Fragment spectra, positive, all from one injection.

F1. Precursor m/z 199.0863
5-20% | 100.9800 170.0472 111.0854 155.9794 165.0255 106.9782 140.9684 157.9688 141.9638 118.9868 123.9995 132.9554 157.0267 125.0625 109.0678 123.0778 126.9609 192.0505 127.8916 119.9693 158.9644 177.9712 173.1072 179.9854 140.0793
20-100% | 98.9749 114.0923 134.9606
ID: Best ion formula, uncertain: C12H11N2O+. Another ion of the same compound would help confirm this. Much of the strong signal is not assigned to this ion. Retention 1.4 min.

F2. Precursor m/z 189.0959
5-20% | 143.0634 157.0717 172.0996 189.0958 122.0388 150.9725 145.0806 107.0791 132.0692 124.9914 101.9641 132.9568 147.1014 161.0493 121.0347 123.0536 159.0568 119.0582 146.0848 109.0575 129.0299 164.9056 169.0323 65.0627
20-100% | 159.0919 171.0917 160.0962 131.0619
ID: Neutral losses: CH4O to 157.0717, C5H8 to 121.0347. Retention 1.5 min.

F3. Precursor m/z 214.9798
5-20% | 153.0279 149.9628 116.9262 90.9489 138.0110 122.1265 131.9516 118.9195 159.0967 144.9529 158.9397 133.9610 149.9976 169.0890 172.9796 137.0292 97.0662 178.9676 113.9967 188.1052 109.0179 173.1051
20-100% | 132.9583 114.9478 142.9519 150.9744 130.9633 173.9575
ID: Likely inorganic or metal-containing ion. This scan alone may not settle the call. Retention 2.5 min.

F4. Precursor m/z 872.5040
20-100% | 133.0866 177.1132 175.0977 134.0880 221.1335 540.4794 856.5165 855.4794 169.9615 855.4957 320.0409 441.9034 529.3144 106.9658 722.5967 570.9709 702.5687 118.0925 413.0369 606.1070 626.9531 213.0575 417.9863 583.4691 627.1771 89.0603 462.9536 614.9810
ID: Neutral losses: NH3 to 855.4794. By mass alone: 89.0603 C4H9O2+. Often a marker: 89.0603 (polyethylene glycol unit); isomers are possible. Retention 4.0 min.

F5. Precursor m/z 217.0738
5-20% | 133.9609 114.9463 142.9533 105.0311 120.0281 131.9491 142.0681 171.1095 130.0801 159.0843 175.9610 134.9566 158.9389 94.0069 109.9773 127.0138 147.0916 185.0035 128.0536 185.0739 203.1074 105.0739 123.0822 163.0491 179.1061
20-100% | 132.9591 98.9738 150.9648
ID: By mass alone: 123.0822 C8H11O+. Retention 4.7 min.

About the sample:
MS platform: impact
Method: injection 10 uL
Material: sea spray aerosol
Extract: aerosol headspace collection
Title: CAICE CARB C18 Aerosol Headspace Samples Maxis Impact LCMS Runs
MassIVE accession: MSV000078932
